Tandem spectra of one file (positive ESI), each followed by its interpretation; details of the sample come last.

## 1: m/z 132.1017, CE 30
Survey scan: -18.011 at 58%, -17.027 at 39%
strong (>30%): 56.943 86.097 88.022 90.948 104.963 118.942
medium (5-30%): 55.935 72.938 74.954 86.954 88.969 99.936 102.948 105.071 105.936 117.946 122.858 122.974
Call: The ion is C6H14NO2+. Some main peaks are unassigned, so the spectrum may be mixed. tR 1673 s.

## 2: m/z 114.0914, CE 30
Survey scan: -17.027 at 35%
strong (>30%): 114.092 [C6H12NO+ (precursor)]
medium (5-30%): 68.050 [C4H6N+ (C2H6O lost)] 69.071 [C5H9+ (CH3NO lost)] 70.030 [C3H4NO+ (C3H8 lost)] 71.050 [C4H7O+ (C2H5N lost)] 72.938 79.055 [C6H7+ (H2O + NH3 lost)] 82.030 90.948 96.082 [C6H10N+ (H2O lost)] 97.065 [C6H9O+ (NH3 lost)]
weak (<5%): 55.935 98.886
Call: The ion is C6H12NO+. Estimated probability 1.00. tR 1669 s.

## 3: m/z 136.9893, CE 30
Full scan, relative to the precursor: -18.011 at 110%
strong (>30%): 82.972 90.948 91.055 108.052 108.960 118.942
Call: Likely inorganic or metal-containing ion. Estimated probability 0.80. tR 1674 s.

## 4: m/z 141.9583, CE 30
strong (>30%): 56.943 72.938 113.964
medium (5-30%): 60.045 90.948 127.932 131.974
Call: Likely inorganic or metal-containing ion. Estimated probability 0.80. tR 1674 s.

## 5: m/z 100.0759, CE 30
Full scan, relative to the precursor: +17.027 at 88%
strong (>30%): 100.076 [C5H10NO+ (precursor)]
medium (5-30%): 55.055 [C4H7+ (CH3NO lost)] 83.086
weak (<5%): 56.050 [C3H6N+ (C2H4O lost)] 58.029 [C2H4NO+ (C3H6 lost)] 59.050 [C3H7O+ (C2H3N lost)] 69.034 [C4H5O+ (CH5N lost)] 71.050 [C4H7O+ (CH3N lost)] 72.045 [C3H6NO+ (C2H4 lost)] 81.071 82.066 [C5H8N+ (H2O lost)]
Call: Ion formula probably C5H10NO+. Estimated probability 0.85. tR 1666 s.

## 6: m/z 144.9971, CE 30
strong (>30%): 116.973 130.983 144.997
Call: Likely inorganic or metal-containing ion. This scan alone may not settle the call. Estimated probability 0.78. tR 1675 s.

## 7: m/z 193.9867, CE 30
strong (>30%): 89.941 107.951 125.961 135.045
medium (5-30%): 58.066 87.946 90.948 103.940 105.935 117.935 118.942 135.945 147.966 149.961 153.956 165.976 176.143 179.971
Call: Likely inorganic or metal-containing ion. Estimated probability 0.80. tR 1666 s.

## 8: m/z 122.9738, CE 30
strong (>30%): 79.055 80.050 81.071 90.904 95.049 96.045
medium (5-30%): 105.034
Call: No formula scored well. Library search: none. tR 1675 s.

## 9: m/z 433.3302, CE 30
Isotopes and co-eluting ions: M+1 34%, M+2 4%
strong (>30%): 57.071 [C4H9+] 71.086 [C5H11+] 85.102 [C6H13+] 149.023 [C8H5O3+]
medium (5-30%): 59.950 99.117 [C7H15+] 195.052 201.801 278.985 330.309
Call: C27H45O4+; most likely C27H44O4 as [M+H]+. No structure assigned. Likely class: Benzene and substituted derivatives. Estimated probability 0.92. tR 1663 s.
Chance of each structure for C27H44O4 [M+H]+: CC(C)CCCCCCCOC(=O)c1ccccc1C(=O)OCCCCCCC(C)C, p=14% | 2-O-decyl 1-O-nonyl benzene-1,2-dicarboxylate, CCCCCCCCCCOC(=O)c1ccccc1C(=O)OCCCCCCCCC, p=9% | none of these, p=77%

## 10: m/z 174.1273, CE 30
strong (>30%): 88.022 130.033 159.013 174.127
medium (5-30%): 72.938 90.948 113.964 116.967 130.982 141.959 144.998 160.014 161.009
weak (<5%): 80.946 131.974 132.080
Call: Ion formula probably C12H16N+. This spectrum alone may not be enough to confirm it. Some main peaks are unassigned, so the spectrum may be mixed. The spectrum may be mixed. tR 1674 s.

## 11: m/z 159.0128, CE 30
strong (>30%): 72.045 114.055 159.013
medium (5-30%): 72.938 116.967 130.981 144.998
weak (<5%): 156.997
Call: Likely inorganic or metal-containing ion. This scan alone may not settle the call. Estimated probability 0.78. tR 1673 s.

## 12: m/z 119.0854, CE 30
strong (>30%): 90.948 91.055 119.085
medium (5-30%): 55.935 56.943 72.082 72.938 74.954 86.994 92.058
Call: The ion is C9H11+. May be an in-source fragment. The spectrum may be mixed. tR 1672 s.

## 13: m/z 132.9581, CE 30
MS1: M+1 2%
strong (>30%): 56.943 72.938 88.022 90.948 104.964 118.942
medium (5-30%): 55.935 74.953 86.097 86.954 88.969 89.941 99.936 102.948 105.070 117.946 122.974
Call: Likely inorganic or metal-containing ion. Estimated probability 0.80. tR 1676 s.

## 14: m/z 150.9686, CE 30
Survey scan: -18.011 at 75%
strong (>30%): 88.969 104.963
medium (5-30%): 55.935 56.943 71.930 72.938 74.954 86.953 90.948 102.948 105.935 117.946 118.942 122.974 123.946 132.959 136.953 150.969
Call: Likely inorganic or metal-containing ion. Estimated probability 0.80. tR 1668 s.

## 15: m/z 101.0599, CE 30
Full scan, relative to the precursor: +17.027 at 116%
strong (>30%): 55.055 [C4H7+ (CH2O2 lost)] 83.086 85.029 [C4H5O2+ (CH4 lost)]
medium (5-30%): 56.050 57.035 [C3H5O+ (C2H4O lost)] 58.066 59.050 [C3H7O+ (C2H2O lost)] 60.045 69.034 [C4H5O+ (CH4O lost)] 72.045 74.097 82.066 84.045 87.068
Call: C5H9O2+; most likely C5H8O2 as [M+H]+. No structure assigned. Likely class: Lactones. This scan alone may not settle the call. Estimated probability 0.90. tR 1674 s.
Chance of each structure for C5H8O2 [M+H]+: 5-valerolactone, O=C1CCCCO1, p=10% | CCC(=O)C(C)=O, p=3% | none of these, p=87%

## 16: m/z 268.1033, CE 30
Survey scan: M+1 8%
strong (>30%): 136.062 [C5H6N5+]
medium (5-30%): 57.071 [C4H9+] 95.086 [C7H11+] 253.879
weak (<5%): 67.055 69.071 71.086 [C5H11+] 81.071 [C6H9+] 83.086 109.101 268.102 [C10H14N5O4+ (precursor)]
Call: Tentatively Adenosine, Nc1ncnc2c1ncn2C1OC(CO)C(O)C1O (C10H13N5O4, [M+H]+). Likely class: Purine nucleosides. Estimated probability 0.54. tR 1668 s.
Chance of each structure for C10H13N5O4 [M+H]+: Adenosine, Nc1ncnc2c1ncn2C1OC(CO)C(O)C1O, p=54% | none of these, p=46%

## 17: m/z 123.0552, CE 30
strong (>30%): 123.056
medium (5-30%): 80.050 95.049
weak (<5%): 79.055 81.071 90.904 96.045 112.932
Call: Tentatively Nicotinamide, NC(=O)c1cccnc1 (C6H6N2O, [M+H]+). tR 1671 s.

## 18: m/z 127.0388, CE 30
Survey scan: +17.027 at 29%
strong (>30%): 127.039 [C6H7O3+ (precursor)]
medium (5-30%): 50.973 55.055 [C4H7+ (C2O3 lost)] 65.039 [C5H5+ (CH2O3 lost)] 81.034 [C5H5O+ (CH2O2 lost)] 82.066 83.086 109.029 [C6H5O2+ (H2O lost)]
Call: Ion formula probably C6H7O3+. Estimated probability 0.85. tR 1663 s.

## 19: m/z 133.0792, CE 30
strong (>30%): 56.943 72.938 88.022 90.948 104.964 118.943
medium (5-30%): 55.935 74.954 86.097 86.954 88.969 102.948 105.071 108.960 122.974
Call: Ion formula probably C5H13N2S+. Some main peaks are unassigned, so the spectrum may be mixed. The spectrum may be mixed. tR 1669 s.

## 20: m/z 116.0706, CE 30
strong (>30%): 70.066 [C4H8N+ (CH2O2 lost)] 72.045 [C3H6NO+ (C2H4O lost)] 84.961 88.076 [C4H10NO+ (CO lost)] 116.071 [C5H10NO2+ (precursor)]
medium (5-30%): 56.050 [C3H6N+ (C2H4O2 lost)] 71.081 84.045 [C4H6NO+ (CH4O lost)] 86.943 88.897
weak (<5%): 63.047
Call: C5H10NO2+; most likely C5H9NO2 as [M+H]+. No structure assigned. Estimated probability 0.77. tR 1662 s.

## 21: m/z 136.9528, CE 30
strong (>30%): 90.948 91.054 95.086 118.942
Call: Likely iron adduct ion: FeCH5O4+. This scan alone may not settle the call. Estimated probability 0.93. tR 1664 s.

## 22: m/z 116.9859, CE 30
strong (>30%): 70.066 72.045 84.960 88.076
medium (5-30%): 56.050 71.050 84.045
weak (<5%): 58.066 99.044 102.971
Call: Losses from the precursor: CH4O to 84.960. No formula scored well. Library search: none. tR 1663 s.

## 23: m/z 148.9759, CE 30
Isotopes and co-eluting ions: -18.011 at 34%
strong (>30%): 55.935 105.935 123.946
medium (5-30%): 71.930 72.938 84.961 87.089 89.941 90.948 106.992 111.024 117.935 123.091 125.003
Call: Likely inorganic or metal-containing ion. Estimated probability 0.80. tR 1670 s.

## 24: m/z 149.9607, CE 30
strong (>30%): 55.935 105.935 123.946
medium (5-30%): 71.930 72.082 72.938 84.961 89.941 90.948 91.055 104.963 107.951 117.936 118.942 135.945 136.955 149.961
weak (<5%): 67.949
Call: Likely inorganic or metal-containing ion. Estimated probability 0.80. tR 1673 s.

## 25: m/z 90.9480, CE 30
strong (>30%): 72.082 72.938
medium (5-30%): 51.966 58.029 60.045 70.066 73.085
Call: Losses from the precursor: H2O to 72.938. No formula scored well. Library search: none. tR 1675 s.

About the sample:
Organism or sample type: Homo sapiens
MS platform: Agilent 6545 QTOF
Strain: MDA-MB-231
Material: breast cancer cells
Extract: 80% methanol
Genotype: KDM2B knockdown (shKDM2B)
This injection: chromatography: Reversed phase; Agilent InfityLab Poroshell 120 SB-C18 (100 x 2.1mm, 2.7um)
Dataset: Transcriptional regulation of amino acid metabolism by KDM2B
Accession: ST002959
